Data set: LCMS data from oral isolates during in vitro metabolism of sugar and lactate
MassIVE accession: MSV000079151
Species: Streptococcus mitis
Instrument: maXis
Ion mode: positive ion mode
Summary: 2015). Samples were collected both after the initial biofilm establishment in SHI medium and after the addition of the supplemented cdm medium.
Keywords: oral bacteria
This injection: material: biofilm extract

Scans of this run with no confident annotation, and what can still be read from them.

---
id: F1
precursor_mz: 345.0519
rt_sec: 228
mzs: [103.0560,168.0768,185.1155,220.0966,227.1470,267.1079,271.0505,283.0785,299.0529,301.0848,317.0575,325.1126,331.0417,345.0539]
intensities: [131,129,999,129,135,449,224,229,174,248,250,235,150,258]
Neutral losses: CO to 317.0575, C2H2O3 to 271.0505.

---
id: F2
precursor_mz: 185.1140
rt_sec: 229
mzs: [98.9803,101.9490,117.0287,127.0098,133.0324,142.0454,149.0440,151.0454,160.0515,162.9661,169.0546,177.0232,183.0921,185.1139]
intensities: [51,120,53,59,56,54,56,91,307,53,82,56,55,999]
Unassigned.

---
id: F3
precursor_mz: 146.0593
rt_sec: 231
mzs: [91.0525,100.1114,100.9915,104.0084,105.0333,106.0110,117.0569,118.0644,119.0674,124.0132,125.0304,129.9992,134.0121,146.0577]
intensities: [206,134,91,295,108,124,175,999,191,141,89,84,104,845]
Neutral losses: CO to 118.0644. Candidate ion formulas, none certain: C9H8NO+ (35% of fragment height).

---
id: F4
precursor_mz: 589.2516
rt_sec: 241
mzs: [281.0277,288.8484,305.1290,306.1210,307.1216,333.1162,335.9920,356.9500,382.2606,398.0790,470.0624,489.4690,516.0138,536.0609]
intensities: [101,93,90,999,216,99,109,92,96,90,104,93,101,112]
[2M+Na]+ of C16H17N3O2; a weak lead is cyclo(L-Trp-L-Pro), O=C1NC(Cc2c[nH]c3ccccc23)C(=O)N2CCCC12 or something close to it. This ion alone may not settle the call. (p = 0.50)

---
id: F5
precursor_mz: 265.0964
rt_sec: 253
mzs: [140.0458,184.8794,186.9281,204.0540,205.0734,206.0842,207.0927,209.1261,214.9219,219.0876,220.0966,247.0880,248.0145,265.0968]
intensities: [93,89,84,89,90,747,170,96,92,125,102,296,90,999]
Neutral losses: CH2O2 to 219.0876, C2H4O2 to 205.0734. [M+H]+ of C16H12N2O2; best candidate, uncertain: Perlolyrine, OCc1ccc(-c2nccc3c2[nH]c2ccccc23)o1. A better scan would help confirm this. (p = 0.69).
Candidates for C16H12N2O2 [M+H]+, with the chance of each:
- Perlolyrine, OCc1ccc(-c2nccc3c2[nH]c2ccccc23)o1 (0.69)
- none of these (0.31)

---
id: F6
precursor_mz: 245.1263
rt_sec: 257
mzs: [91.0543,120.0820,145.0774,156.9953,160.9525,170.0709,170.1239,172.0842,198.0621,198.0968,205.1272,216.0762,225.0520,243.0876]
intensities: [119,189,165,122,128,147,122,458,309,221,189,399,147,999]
Ion formula probably C14H17N2O2+. A better scan would help confirm this. Much of the strong signal is not assigned to this ion.

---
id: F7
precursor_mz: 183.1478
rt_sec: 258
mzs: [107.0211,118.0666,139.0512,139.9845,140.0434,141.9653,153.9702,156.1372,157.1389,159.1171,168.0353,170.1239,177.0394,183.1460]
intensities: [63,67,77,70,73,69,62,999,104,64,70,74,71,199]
Neutral losses: HCN to 156.1372. Likely formula C10H18N2O ([M+H]+, ion C10H19N2O+). A better scan would help confirm this. (p = 0.91)

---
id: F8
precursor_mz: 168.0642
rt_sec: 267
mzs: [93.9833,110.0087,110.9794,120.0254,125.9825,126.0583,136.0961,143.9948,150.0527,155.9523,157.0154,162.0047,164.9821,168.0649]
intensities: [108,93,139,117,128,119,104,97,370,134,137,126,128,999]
Neutral losses: H2O to 150.0527. Ion formula probably C8H10NO3+. A better scan would help confirm this.

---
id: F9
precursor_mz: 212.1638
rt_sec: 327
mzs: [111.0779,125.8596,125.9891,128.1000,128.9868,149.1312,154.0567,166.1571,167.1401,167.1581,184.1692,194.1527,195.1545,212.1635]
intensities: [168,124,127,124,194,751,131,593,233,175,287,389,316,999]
Neutral losses: H2O to 194.1527, CO to 184.1692, CH3NO to 167.1401, CH2O2 to 166.1571. Ion formula probably C12H22NO2+.

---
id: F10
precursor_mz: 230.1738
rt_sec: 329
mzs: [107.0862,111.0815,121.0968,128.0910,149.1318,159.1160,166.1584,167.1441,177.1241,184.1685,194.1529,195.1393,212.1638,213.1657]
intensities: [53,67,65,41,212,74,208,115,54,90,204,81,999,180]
Neutral losses: 2 H2O to 194.1529, CH2O2 + H2O to 166.1584. Ion formula C12H24NO3+; adduct and structure open. A better scan would help confirm this. (p = 0.92)

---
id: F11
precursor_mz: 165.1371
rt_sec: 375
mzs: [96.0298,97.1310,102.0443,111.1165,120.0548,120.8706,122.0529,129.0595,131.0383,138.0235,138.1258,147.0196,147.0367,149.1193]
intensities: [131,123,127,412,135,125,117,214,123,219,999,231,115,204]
Neutral losses: HCN to 138.1258. Fragments with one fitting formula: 111.1165 C8H15+.

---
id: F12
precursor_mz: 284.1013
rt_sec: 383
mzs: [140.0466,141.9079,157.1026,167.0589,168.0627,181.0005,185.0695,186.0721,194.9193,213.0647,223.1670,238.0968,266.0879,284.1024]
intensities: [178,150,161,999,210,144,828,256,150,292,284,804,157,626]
Neutral losses: H2O to 266.0879. Likely formula C15H13N3O3 ([M+H]+, ion C15H14N3O3+). (p = 0.73).
Candidates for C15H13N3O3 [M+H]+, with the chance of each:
- 2-(9H-pyrido[3,4-b]indole-3-carbonylamino)propanoic acid, CC(NC(=O)c1cc2c(cn1)[nH]c1ccccc12)C(=O)O (0.43)
- methyl 2-(9H-pyrido[3,4-b]indole-3-carbonylamino)acetate, COC(=O)CNC(=O)c1cc2c(cn1)[nH]c1ccccc12 (0.14)
- none of these (0.43)

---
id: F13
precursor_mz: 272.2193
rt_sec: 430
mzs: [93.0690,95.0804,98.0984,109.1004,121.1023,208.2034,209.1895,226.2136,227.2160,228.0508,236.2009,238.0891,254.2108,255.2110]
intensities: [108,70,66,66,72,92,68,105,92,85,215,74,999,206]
Neutral losses: CH2O2 to 226.2136.

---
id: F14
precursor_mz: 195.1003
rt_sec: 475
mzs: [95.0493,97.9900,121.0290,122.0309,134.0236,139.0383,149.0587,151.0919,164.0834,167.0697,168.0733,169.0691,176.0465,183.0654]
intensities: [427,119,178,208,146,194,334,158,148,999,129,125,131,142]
Neutral losses: C2H6O to 149.0587. Likely formula C11H14O3 ([M+H]+, ion C11H15O3+). A better scan would help confirm this. (p = 0.89).
Candidates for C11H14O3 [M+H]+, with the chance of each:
- Butyl paraben, CCCCOC(=O)c1ccc(O)cc1 (0.15)
- Ethyl 4-ethoxybenzoate, CCOC(=O)c1ccc(OCC)cc1 (0.10)
- none of these (0.75)

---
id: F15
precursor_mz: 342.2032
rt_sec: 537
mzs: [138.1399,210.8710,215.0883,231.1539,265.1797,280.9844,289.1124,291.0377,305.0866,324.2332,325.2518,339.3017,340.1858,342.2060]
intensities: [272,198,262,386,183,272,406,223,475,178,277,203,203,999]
Ion formula C19H29NNaO3+; adduct and structure open. This ion alone may not settle the call. Much of the strong signal is not assigned to this ion.

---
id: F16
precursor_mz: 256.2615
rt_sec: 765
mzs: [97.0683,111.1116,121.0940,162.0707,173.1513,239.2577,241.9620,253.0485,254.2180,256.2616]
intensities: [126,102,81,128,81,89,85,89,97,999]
Ion formula probably C16H34NO+. A better scan would help confirm this.

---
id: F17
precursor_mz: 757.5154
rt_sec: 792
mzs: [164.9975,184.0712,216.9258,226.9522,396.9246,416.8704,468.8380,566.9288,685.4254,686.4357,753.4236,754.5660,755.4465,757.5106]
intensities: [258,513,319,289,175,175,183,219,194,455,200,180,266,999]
Unassigned.

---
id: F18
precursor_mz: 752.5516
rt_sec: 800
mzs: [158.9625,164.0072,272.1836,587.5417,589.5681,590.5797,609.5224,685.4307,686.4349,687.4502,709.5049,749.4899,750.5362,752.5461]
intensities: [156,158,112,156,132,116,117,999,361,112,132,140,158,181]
Ion formula probably C41H80NNaO7P+. This ion alone may not settle the call. Much of the strong signal is not assigned to this ion.
